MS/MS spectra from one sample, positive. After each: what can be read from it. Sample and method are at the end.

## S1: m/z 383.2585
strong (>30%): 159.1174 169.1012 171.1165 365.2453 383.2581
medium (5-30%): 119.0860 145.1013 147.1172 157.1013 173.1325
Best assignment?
Ion formula C25H35O3+; adduct and structure open. tR 4.2 min.
Peaks:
- m/z 383.2581 C25H35O3+ (precursor)
- m/z 173.1325 C13H17+
- m/z 171.1165 C13H15+
- m/z 169.1012 C13H13+
- m/z 159.1174 C12H15+
- m/z 157.1013 C12H13+
- m/z 147.1172 C11H15+
- m/z 145.1013 C11H13+
- m/z 119.0860 C9H11+

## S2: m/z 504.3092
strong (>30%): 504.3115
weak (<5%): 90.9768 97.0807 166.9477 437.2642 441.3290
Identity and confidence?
Best ion formula, uncertain: C27H47NNaO4S+. Another ion of the same compound would help confirm this. tR 5.1 min.

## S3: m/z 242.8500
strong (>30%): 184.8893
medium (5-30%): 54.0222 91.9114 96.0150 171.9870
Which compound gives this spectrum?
Reads as inorganic or metal-containing ion. tR 8.9 min.

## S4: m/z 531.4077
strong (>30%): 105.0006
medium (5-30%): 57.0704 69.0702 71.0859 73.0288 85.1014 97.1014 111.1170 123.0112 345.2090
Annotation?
[M+H]+ of C30H58O5S; probably CCCCCCCCCCCCOC(=O)CCSCCC(=O)OCCCCCCC(O)CCCCC or a near isomer. tR 9.7 min.
Peaks:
- m/z 345.2090 C18H33O4S+ (C12H26O lost)
- m/z 123.0112 C3H7O3S+
- m/z 111.1170 C8H15+
- m/z 105.0006 C3H5O2S+
- m/z 97.1014 C7H13+
- m/z 85.1014 C6H13+
- m/z 73.0288 C3H5O2+
- m/z 71.0859 C5H11+
- m/z 69.0702 C5H9+
- m/z 57.0704 C4H9+
Chance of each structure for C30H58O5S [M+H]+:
- Didodecyl 3,3'-sulphinylbispropionate, CCCCCCCCCCCCOC(=O)CC[S+]([O-])CCC(=O)OCCCCCCCCCCCC (0.30)
- CCCCCCCCCCCCOC(=O)CCSCCC(=O)OCCCCCCC(O)CCCCC (0.05)
- CCCCCCCCCCCCOC(=O)CCSCC(O)C(=O)OCCCCCCCCCCCC (0.04)
- CC(C)CCCCCCCCCOC(=O)CC[S+]([O-])CCC(=O)OCCCCCCCCCC(C)C (in silico) (0.03)
- CCCCCCCCCCCCOC(=O)CCSCCC(=O)OCCCCCCCCCCCCO (in silico) (0.03)
- other (0.55)

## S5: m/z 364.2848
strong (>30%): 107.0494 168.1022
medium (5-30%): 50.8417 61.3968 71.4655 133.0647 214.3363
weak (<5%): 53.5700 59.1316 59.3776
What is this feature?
Ion C22H38NO3+, likely [M+H]+ of C22H37NO3; structure open. Class: Benzene and substituted derivatives. tR 6.3 min.
Peaks:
- m/z 168.1022 C9H14NO2+ (C13H24O lost)
- m/z 133.0647 C9H9O+
- m/z 107.0494 C7H7O+
Chance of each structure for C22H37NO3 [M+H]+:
- CCCCCCCCCCCCC(=O)NC(CO)Cc1ccc(O)cc1 (in silico) (0.23)
- other (0.77)

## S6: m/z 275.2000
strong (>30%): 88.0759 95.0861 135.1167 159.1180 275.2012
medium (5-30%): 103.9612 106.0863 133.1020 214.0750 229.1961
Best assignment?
Best ion formula, uncertain: C18H27O2+. tR 5.5 min.
Peaks:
- m/z 275.2012 C18H27O2+ (precursor)
- m/z 229.1961 C17H25+ (CH2O2 lost)
- m/z 159.1180 C12H15+ (C6H12O2 lost)
- m/z 135.1167 C10H15+ (C8H12O2 lost)
- m/z 133.1020 C10H13+ (C8H14O2 lost)
- m/z 95.0861 C7H11+ (C11H16O2 lost)

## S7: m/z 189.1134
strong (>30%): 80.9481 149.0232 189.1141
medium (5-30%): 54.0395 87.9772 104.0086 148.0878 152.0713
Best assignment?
Ion formula C10H13N4+; adduct and structure open. This scan alone may not settle the call. Some main peaks are unassigned, so the spectrum may be mixed. tR 9.0 min.

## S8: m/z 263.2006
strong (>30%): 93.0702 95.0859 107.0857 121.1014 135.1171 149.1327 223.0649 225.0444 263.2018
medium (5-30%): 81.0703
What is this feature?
Ion formula C17H27O2+; adduct and structure open. tR 6.7 min.
Peaks:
- m/z 263.2018 C17H27O2+ (precursor)
- m/z 149.1327 C11H17+ (C6H10O2 lost)
- m/z 135.1171 C10H15+ (C7H12O2 lost)
- m/z 121.1014 C9H13+ (C8H14O2 lost)
- m/z 107.0857 C8H11+ (C9H16O2 lost)
- m/z 95.0859 C7H11+ (C10H16O2 lost)
- m/z 93.0702 C7H9+ (C10H18O2 lost)
- m/z 81.0703 C6H9+ (C11H18O2 lost)

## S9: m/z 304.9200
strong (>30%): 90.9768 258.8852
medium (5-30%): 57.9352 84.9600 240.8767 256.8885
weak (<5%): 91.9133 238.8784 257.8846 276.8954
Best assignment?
Reads as inorganic or metal-containing ion. tR 11.9 min.

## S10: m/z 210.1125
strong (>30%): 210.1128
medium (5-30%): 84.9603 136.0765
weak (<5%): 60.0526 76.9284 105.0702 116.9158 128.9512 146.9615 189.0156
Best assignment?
Ion C11H16NO3+, likely [M+H]+ of C11H15NO3; structure open. tR 3.8 min.

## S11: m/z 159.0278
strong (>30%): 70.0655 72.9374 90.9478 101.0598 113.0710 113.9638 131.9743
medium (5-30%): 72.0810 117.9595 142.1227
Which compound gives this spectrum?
No confident formula. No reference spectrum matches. tR 0.4 min.

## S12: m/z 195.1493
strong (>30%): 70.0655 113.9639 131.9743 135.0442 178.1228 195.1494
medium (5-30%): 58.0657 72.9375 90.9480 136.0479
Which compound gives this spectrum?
Ion C11H19N2O+, likely [M+NH4]+ of C11H15NO; structure open. tR 0.7 min.

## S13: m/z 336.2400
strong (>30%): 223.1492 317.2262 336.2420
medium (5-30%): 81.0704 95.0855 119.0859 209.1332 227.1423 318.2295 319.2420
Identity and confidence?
Best ion formula, uncertain: C24H31O+. What was isolated is the M+1 isotope of that ion. tR 4.3 min.

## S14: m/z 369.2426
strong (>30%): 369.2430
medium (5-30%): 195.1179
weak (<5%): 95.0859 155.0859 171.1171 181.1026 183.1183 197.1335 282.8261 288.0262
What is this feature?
Best ion formula, uncertain: C24H33O3+. tR 6.1 min.
Peaks:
- m/z 369.2430 C24H33O3+ (precursor)
- m/z 197.1335 C15H17+ (C9H16O3 lost)
- m/z 195.1179 C15H15+ (C9H18O3 lost)
- m/z 171.1171 C13H15+ (C11H18O3 lost)
- m/z 155.0859 C12H11+
- m/z 95.0859 C7H11+
Chance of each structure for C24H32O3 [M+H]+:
- CCC12CCC3C4CCC(=O)C=C4C4CC4C3C1C1CC1C2(O)C=CCO (0.13)
- CC#CC1(O)C2CC2C2C3C4CC4C4(O)CC(=O)CCC4(C)C3CCC21C (0.11)
- CC12CCC=CC1=CC(CO)C1C2CCC2(C)C1C1CC1C21CCC(=O)O1 (0.09)
- other (0.67)

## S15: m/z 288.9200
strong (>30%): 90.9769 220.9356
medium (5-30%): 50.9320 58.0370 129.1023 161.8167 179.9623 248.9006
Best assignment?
Reads as inorganic or metal-containing ion. tR 2.2 min.

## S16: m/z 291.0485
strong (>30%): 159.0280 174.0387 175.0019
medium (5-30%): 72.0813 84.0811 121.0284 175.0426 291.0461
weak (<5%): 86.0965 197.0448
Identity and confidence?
Small ions: 84.0811 C5H10N+, 72.0813 C4H10N+. No confident formula. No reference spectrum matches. tR 0.4 min.

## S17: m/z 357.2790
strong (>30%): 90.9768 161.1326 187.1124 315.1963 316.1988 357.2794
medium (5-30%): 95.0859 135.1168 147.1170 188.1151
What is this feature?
Best ion formula, uncertain: C24H37O2+. tR 6.1 min.
Peaks:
- m/z 357.2794 C24H37O2+ (precursor)
- m/z 187.1124 C13H15O+ (C11H22O lost)
- m/z 161.1326 C12H17+ (C12H20O2 lost)
- m/z 147.1170 C11H15+
- m/z 135.1168 C10H15+
- m/z 95.0859 C7H11+

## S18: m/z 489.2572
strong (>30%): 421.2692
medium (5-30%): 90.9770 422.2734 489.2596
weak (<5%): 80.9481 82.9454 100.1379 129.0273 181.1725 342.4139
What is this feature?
Ranked ion formulas (unconfirmed): C30H37N2O2S+ (score 0.09, explains 42%). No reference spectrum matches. tR 6.7 min.

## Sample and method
Species: Rattus norvegicus
Mass spectrometer: Q Exactive
Preparation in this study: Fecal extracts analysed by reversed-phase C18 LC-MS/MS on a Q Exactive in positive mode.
Run details: material: feces; treatment: control diet; setting: chronic disruption of rhythms
Project: ONR Primary - Rat - fecal
